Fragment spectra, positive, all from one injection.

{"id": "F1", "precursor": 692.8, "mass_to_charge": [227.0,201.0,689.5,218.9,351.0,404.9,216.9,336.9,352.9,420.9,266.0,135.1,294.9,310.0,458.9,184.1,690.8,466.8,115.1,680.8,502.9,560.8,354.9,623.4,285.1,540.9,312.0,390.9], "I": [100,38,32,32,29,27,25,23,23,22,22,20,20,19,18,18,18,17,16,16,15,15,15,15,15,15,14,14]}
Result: Likely inorganic or metal-containing ion. Confidence 0.65. Eluted at 12.2 min.

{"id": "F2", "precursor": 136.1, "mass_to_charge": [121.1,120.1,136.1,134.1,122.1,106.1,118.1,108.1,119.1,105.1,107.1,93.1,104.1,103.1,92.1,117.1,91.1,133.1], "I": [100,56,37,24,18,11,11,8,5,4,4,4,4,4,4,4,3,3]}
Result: Ion formula C9H14N+; adduct and structure open. This scan alone may not settle the call. Eluted at 12.4 min.

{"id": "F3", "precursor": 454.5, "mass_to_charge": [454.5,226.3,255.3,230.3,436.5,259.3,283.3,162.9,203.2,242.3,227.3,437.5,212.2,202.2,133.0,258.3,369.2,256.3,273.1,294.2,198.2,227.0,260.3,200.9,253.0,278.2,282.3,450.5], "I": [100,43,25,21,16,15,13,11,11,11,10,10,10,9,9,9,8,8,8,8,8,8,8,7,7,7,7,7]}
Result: Ion formula C30H64NO+; adduct and structure open. This scan alone may not settle the call. Eluted at 12.6 min.

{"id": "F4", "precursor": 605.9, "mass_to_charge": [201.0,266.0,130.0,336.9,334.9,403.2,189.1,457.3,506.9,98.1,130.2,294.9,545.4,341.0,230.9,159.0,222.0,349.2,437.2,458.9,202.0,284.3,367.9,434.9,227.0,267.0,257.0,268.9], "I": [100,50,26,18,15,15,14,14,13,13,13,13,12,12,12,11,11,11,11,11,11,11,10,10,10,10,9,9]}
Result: Likely inorganic or metal-containing ion. Confidence 0.65. Eluted at 12.8 min.

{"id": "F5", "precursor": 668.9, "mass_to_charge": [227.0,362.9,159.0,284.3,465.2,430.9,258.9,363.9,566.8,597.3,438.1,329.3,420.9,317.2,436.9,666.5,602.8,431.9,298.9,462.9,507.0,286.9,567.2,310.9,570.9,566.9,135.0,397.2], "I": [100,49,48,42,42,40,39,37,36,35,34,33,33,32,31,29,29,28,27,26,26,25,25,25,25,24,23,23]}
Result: Likely inorganic or metal-containing ion. Confidence 0.65. Eluted at 12.8 min.

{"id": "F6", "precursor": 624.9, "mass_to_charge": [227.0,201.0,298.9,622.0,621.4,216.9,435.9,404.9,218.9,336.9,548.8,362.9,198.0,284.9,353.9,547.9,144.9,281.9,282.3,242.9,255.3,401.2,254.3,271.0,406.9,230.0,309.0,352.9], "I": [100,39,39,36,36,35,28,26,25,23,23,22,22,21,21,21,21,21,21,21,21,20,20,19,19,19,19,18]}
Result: Likely inorganic or metal-containing ion. Confidence 0.65. Eluted at 13.0 min.

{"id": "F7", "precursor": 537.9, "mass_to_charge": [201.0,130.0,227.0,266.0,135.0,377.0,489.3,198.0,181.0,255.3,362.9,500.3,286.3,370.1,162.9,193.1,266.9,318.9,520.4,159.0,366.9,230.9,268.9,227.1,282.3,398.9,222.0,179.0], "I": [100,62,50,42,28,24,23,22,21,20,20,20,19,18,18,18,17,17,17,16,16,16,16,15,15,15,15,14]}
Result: Likely inorganic or metal-containing ion. Confidence 0.65. Eluted at 13.0 min.

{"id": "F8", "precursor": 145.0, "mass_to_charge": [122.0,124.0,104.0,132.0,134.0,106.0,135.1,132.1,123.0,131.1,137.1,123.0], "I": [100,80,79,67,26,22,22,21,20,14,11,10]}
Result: Likely inorganic or metal-containing ion. Confidence 0.80. Eluted at 13.1 min.

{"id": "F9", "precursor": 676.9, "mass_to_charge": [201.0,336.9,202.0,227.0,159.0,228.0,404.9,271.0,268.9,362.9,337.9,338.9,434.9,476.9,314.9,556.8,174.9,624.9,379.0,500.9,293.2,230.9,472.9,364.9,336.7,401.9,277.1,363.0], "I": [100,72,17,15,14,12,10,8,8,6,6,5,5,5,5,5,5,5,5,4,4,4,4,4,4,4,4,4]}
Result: Likely inorganic or metal-containing ion. Confidence 0.65. Eluted at 13.1 min.

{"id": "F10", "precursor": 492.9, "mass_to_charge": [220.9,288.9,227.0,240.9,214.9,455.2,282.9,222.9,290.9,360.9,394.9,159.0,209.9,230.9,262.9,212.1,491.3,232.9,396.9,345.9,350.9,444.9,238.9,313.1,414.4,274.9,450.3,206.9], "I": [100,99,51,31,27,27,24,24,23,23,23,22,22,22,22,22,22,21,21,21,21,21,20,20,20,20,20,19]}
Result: Likely inorganic or metal-containing ion. Confidence 0.65. Eluted at 13.2 min.

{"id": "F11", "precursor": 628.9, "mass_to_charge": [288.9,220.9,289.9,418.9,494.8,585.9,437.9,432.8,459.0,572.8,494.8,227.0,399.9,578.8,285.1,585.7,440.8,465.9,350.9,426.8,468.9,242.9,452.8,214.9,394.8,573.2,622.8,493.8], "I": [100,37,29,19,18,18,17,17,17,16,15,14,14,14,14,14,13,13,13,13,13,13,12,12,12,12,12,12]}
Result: Likely inorganic or metal-containing ion. Confidence 0.65. Eluted at 13.2 min.

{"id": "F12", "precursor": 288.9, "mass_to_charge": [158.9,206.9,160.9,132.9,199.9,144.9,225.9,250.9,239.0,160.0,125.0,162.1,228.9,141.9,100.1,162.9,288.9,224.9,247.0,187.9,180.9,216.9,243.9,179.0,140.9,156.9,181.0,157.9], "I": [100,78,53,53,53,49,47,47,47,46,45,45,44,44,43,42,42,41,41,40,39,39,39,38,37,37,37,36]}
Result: Likely inorganic or metal-containing ion. Confidence 0.65. Eluted at 13.3 min.

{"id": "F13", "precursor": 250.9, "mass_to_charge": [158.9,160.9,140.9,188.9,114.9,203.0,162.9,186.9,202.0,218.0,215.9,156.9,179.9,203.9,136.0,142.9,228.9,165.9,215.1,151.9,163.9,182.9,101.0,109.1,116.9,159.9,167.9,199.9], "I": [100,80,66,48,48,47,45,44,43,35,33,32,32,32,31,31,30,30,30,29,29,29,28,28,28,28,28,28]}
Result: Likely inorganic or metal-containing ion. Confidence 0.65. Eluted at 13.3 min.

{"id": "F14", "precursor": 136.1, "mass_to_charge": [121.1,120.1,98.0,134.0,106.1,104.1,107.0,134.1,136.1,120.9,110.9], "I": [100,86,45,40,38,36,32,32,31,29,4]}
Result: Tentative composition C9H14N+. This scan alone may not settle the call. Eluted at 13.5 min.

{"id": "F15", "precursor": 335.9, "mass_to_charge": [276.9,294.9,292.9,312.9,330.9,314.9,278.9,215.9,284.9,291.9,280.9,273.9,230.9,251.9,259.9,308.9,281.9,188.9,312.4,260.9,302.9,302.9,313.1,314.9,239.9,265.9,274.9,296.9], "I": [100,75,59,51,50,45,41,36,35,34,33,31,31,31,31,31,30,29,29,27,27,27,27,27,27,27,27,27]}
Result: Likely inorganic or metal-containing ion. Confidence 0.65. Eluted at 13.5 min.

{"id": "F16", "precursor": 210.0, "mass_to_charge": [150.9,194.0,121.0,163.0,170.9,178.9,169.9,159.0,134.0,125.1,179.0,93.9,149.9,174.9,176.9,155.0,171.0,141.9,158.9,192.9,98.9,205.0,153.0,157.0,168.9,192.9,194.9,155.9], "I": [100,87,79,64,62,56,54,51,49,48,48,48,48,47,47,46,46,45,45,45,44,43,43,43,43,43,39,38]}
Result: Likely inorganic or metal-containing ion. Confidence 0.65. Eluted at 13.5 min.

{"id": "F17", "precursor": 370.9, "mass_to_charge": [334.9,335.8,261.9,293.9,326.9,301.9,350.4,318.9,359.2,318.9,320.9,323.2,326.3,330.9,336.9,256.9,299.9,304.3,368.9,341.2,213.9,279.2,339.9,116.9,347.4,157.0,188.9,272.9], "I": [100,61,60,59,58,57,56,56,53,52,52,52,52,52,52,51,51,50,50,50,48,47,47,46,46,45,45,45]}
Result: Likely inorganic or metal-containing ion. Confidence 0.65. Eluted at 13.6 min.

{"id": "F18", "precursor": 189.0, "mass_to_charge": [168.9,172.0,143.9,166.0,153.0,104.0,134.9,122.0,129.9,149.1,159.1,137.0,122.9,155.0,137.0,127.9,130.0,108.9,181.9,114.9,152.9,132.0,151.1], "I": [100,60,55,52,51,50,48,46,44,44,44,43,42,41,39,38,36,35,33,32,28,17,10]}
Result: Likely inorganic or metal-containing ion. Confidence 0.65. Eluted at 13.8 min.

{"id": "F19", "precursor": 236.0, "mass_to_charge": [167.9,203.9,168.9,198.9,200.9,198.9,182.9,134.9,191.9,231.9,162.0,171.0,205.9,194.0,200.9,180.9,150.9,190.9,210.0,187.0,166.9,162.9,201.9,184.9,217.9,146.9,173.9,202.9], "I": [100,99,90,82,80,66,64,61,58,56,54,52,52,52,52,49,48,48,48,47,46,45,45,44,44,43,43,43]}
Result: Likely inorganic or metal-containing ion. Confidence 0.65. Eluted at 13.8 min.

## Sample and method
Organism or sample type: Homo sapiens
Acquired on: maXis
Preparation in this study: Sputum extracted sequentially with ethyl acetate then methanol, dried, redissolved in methanol. Bruker maXis qTOF, water/acetonitrile gradient with 0.1% formic acid, positive mode data-dependent MS/MS.
Extract: ethyl acetate then methanol
Material: sputum
Method: maXis qTOF, positive mode
Clinical group: cystic fibrosis
Dataset: 4y longitudinal
Keywords: cystic fibrosis, sputum
